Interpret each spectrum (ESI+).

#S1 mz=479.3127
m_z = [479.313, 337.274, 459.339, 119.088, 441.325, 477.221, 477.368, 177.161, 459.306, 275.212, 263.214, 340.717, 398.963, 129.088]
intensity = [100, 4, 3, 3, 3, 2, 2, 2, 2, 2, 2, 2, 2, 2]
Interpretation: Ion formula probably C29H44NaO4+. Another ion of the same compound would help confirm this. Elutes at 7.0 min.

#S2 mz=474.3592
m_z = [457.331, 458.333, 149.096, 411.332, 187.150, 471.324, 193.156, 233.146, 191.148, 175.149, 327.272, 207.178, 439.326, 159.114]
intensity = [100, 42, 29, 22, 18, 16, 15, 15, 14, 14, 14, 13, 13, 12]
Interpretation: Ion formula probably C29H48NO4+. Elutes at 7.0 min.

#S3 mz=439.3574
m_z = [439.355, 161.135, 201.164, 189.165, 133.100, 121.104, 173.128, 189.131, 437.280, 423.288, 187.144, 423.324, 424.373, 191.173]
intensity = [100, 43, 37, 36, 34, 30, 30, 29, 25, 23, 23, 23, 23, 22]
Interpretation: Ion formula probably C30H47O2+. Some main peaks are unassigned, so the spectrum may be mixed. Elutes at 7.0 min.

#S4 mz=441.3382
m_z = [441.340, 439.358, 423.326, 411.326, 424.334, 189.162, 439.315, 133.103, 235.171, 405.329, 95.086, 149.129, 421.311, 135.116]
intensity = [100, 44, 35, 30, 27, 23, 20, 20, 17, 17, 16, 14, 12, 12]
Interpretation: Ion formula probably C29H45O3+. Elutes at 7.0 min.

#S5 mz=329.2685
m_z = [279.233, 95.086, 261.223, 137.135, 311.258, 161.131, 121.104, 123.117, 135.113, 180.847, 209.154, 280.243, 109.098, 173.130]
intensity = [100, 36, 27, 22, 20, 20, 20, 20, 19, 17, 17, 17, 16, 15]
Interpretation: The ion is C19H37O4+. Some main peaks are unassigned, so the spectrum may be mixed. Elutes at 7.0 min.

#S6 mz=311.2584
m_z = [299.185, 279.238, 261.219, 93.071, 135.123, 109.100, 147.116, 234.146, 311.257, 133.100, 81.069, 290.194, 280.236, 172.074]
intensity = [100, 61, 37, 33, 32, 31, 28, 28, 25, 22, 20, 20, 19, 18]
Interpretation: Ion formula probably C19H35O3+. Some main peaks are unassigned, so the spectrum may be mixed. Elutes at 7.1 min.

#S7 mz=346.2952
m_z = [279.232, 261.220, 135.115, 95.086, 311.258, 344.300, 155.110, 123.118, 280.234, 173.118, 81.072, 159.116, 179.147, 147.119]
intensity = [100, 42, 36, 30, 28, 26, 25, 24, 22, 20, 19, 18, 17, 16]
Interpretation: Ion formula probably C19H40NO4+. Elutes at 7.1 min.
Ranked candidates for C19H36O4 [M+NH4]+: methyl 8-[5-(1-hydroxyhexyl)oxolan-2-yl]octanoate, CCCCCC(O)C1CCC(CCCCCCCC(=O)OC)O1 0.19 | methyl 9-hydroxy-10-oxooctadecanoate, CCCCCCCCC(=O)C(O)CCCCCCCC(=O)OC 0.03 | none of these 0.78
Assigned peaks: 95.086 = C7H11+ | 123.118 = C9H15+ | 159.116 = C12H15+ | 173.118 = C9H17O3+ | 261.220 = C18H29O+ (loss of CH11NO3) | 279.232 = C18H31O2+ (loss of CH9NO2) | 311.258 = C19H35O3+ (loss of H2O + NH3)

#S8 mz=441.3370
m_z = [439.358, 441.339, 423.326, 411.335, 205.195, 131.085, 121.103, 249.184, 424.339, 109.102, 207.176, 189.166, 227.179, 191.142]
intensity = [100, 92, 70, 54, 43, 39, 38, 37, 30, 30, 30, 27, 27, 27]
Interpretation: Ion formula probably C29H45O3+. Elutes at 7.1 min.
Ranked candidates for C29H44O3 [M+H]+: Pfaffic acid, CC12CCC3(C(=O)O)C(C1)C1=CCC4C5(C)CCC(O)C(C)(C)C5CCC4(C)C1(C)CC23 0.14 | none of these 0.86
Assigned peaks: 109.102 = C8H13+ | 131.085 = C10H11+ | 189.166 = C14H21+ | 191.142 = C13H19O+ | 205.195 = C15H25+ | 207.176 = C14H23O+ | 227.179 = C17H23+ | 249.184 = C16H25O2+ | 423.326 = C29H43O2+ (loss of H2O) | 441.339 = C29H45O3+ (precursor)

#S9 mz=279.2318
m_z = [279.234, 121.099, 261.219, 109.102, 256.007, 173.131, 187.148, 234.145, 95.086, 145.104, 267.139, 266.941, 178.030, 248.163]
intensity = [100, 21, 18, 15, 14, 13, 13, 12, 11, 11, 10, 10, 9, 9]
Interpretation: Ion formula probably C18H31O2+. Elutes at 7.1 min.

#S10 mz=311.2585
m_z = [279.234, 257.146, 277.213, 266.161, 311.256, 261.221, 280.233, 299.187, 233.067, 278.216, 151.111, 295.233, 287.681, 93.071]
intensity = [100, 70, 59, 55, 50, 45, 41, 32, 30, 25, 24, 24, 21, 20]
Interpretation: Ion formula probably C19H35O3+. Some main peaks are unassigned, so the spectrum may be mixed. Elutes at 7.1 min.

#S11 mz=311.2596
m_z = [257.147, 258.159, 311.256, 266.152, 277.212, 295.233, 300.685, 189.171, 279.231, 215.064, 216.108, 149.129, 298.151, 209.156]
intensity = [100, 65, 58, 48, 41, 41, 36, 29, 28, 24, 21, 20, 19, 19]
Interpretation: The ion is C19H35O3+. This scan alone may not settle the call. Some main peaks are unassigned, so the spectrum may be mixed. Elutes at 7.1 min.

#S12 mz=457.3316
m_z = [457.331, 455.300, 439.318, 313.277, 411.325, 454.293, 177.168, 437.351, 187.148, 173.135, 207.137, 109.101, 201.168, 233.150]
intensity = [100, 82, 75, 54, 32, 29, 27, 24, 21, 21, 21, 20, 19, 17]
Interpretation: The ion is C29H45O4+. Elutes at 7.2 min.

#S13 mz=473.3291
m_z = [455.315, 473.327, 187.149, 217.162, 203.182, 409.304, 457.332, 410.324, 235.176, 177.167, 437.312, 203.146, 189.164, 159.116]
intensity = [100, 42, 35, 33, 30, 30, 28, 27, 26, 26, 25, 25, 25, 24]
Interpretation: The ion is C29H45O5+. This scan alone may not settle the call. Elutes at 7.2 min.

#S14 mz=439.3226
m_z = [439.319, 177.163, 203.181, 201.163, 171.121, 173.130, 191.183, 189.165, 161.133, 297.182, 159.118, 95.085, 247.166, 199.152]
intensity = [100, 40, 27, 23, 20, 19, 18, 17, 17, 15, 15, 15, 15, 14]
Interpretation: Ion formula probably C29H43O3+. Elutes at 7.2 min.

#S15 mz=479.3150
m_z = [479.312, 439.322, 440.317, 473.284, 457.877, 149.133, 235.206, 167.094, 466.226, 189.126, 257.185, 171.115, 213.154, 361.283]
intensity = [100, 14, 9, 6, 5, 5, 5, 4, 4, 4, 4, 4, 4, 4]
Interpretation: The ion is C29H44NaO4+. Another ion of the same compound would help confirm this. Elutes at 7.2 min.

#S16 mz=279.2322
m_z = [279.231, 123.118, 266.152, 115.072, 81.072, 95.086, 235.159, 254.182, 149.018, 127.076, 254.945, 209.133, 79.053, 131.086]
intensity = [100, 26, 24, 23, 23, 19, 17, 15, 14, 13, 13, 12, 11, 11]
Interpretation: Ion formula probably C18H31O2+. Elutes at 7.2 min.

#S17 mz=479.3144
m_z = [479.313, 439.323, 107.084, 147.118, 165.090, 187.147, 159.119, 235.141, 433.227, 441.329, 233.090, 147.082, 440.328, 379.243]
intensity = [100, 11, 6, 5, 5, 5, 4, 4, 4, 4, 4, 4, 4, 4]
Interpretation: The ion is C29H44NaO4+. Another ion of the same compound would help confirm this. Elutes at 7.2 min.

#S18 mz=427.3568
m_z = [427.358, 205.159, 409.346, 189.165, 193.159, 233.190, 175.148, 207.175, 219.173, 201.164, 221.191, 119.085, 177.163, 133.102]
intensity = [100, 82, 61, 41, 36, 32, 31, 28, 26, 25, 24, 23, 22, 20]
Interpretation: C29H47O2+; most likely C29H46O2 as [M+H]+. No structure assigned. Likely class: Prenol lipids. Elutes at 7.3 min.
Assigned peaks: 119.085 = C9H11+ | 133.102 = C10H13+ | 175.148 = C13H19+ | 177.163 = C13H21+ | 189.165 = C14H21+ | 193.159 = C13H21O+ | 201.164 = C15H21+ | 205.159 = C14H21O+ | 207.175 = C14H23O+ | 219.173 = C15H23O+ | 221.191 = C15H25O+ | 233.190 = C16H25O+ | 409.346 = C29H45O+ (loss of H2O) | 427.358 = C29H47O2+ (precursor)

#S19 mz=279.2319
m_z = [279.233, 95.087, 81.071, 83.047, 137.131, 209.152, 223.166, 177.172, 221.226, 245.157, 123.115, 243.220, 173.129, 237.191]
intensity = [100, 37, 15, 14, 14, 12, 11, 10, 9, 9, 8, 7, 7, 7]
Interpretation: The ion is C18H31O2+. Elutes at 7.3 min.

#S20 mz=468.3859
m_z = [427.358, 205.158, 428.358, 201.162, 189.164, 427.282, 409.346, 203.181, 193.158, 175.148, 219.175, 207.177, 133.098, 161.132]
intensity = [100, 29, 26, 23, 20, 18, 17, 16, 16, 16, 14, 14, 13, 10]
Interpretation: Candidate ion formulas, none certain: C31H50NO2+ (65% of fragment height). Elutes at 7.3 min.

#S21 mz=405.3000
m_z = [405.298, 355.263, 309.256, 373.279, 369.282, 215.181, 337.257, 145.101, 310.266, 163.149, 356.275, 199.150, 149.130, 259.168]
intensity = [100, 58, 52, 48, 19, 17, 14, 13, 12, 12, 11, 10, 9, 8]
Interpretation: [M+H]+ of C25H40O4; probably methyl (3alpha)-3-hydroxy-12-oxocholan-24-oate, COC(=O)CCC(C)C1CCC2C3CCC4CC(O)CCC4(C)C3CC(=O)C12C or a near isomer. Likely class: Steroids and steroid derivatives. Elutes at 7.3 min.
Ranked candidates for C25H40O4 [M+H]+: methyl (3alpha)-3-hydroxy-12-oxocholan-24-oate, COC(=O)CCC(C)C1CCC2C3CCC4CC(O)CCC4(C)C3CC(=O)C12C 0.28 | COC(=O)CCC(C)C1CCC2C3CCC4CCCCC4(C)C3C(O)C(=O)C12C 0.18 | COC1CCC2(C)C(CCC3C2CC(=O)C2(C)C(C(C)CCC(=O)O)CCC32)C1 0.10 | none of these 0.44
Assigned peaks: 145.101 = C11H13+ | 163.149 = C12H19+ | 199.150 = C15H19+ | 215.181 = C16H23+ | 259.168 = C17H23O2+ | 309.256 = C23H33+ (loss of C2H8O4) | 355.263 = C24H35O2+ (loss of CH6O2) | 369.282 = C25H37O2+ (loss of 2 H2O) | 405.298 = C25H41O4+ (precursor)

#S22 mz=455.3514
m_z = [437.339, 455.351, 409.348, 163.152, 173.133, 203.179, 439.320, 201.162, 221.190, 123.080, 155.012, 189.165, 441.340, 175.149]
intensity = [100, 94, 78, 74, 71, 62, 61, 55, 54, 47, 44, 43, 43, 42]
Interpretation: The ion is C30H47O3+. Elutes at 7.3 min.
Ranked candidates: Hederagenin, CC1(C)CCC2(C(=O)O)CCC3(C)C(=CCC4C5(C)CCC(O)C(C)(CO)C5CCC43C)C2C1 as [M+H-H2O]+ 0.30 | Randialic acid B, CC1=C2C3=CCC4C5(C)CCC(O)C(C)(C)C5CCC4(C)C3(C)CCC2(C(=O)O)CCC1C as [M+H]+ 0.18 | Betulonic acid, C=C(C)C1CCC2(C(=O)O)CCC3(C)C(CCC4C5(C)CCC(=O)C(C)(C)C5CCC43C)C12 as [M+H]+ 0.09 | CC1(C)CCC23CCC4(C)C(CCC5C6(C)CCC(=O)C(C)(C)C6CCC54C)C2C1OC3=O as [M+H]+ 0.06 | oleanonic acid, CC1(C)CCC2(C(=O)O)CCC3(C)C(=CCC4C5(C)CCC(=O)C(C)(C)C5CCC43C)C2C1 as [M+H]+ 0.06 | none of these 0.31
Assigned peaks: 123.080 = C8H11O+ | 173.133 = C13H17+ | 175.149 = C13H19+ | 189.165 = C14H21+ | 201.162 = C15H21+ | 203.179 = C15H23+ | 221.190 = C15H25O+ | 409.348 = C29H45O+ (loss of CH2O2) | 437.339 = C30H45O2+ (loss of H2O) | 439.320 = C29H43O3+ (loss of CH4) | 441.340 = C29H45O3+ (loss of CH2) | 455.351 = C30H47O3+ (precursor)

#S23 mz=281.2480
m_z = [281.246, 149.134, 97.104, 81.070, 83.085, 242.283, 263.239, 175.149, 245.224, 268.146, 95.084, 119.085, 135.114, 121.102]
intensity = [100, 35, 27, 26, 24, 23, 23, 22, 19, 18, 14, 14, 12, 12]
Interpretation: The ion is C18H33O2+. Elutes at 7.4 min.

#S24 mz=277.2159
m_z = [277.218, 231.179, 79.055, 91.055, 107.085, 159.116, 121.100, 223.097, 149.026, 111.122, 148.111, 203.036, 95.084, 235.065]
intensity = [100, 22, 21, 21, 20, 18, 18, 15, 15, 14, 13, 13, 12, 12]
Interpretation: Ion formula probably C18H29O2+. Elutes at 7.4 min.

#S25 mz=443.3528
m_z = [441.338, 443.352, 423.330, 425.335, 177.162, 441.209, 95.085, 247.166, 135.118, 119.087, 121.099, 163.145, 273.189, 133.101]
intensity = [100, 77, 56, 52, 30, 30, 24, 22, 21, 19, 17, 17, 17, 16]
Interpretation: The ion is C29H47O3+. Elutes at 7.4 min.

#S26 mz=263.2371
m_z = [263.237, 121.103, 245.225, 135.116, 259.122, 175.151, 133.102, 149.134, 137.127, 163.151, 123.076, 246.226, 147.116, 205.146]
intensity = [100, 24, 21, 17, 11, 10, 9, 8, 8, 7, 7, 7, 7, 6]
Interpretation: The ion is C18H31O+. Elutes at 7.4 min.

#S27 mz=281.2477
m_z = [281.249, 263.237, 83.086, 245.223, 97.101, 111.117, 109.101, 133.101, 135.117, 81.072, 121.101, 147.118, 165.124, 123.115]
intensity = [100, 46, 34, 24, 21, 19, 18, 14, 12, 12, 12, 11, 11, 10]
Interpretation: C18H33O2+; most likely C18H32O2 as [M+H]+. No structure assigned. Elutes at 7.4 min.
Assigned peaks: 83.086 = C6H11+ | 97.101 = C7H13+ | 109.101 = C8H13+ | 111.117 = C8H15+ | 121.101 = C9H13+ | 133.101 = C10H13+ | 135.117 = C10H15+ | 147.118 = C11H15+ | 263.237 = C18H31O+ (loss of H2O) | 281.249 = C18H33O2+ (precursor)

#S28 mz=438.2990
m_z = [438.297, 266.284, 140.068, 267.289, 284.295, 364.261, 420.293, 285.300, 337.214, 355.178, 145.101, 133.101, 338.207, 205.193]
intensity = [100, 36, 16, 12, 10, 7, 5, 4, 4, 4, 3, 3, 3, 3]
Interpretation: A weak lead: LPE O-16:1, C21H44NO6P, [M+H]+. Elutes at 7.4 min.
Assigned peaks: 133.101 = C10H13+ | 145.101 = C11H13+ | 266.284 = C18H36N+ | 284.295 = C18H38NO+ | 337.214 = C16H34O5P+ | 338.207 = C15H33NO5P+ | 364.261 = C18H39NO4P+ (loss of C3H6O2) | 438.297 = C21H45NO6P+ (precursor)

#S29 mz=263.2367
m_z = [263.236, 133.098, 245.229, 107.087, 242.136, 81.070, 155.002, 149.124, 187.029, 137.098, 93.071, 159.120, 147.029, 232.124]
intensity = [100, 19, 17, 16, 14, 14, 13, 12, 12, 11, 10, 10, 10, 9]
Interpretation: Ion formula probably C18H31O+. Elutes at 7.5 min.

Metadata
Species: Mus musculus
Acquired on: Bruker impact HD (Q-TOF)
Preparation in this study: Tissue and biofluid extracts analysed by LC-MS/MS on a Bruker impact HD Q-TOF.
Treatment: poly(I:C) (maternal immune stimulation)
Time: embryonic day 17.5
Data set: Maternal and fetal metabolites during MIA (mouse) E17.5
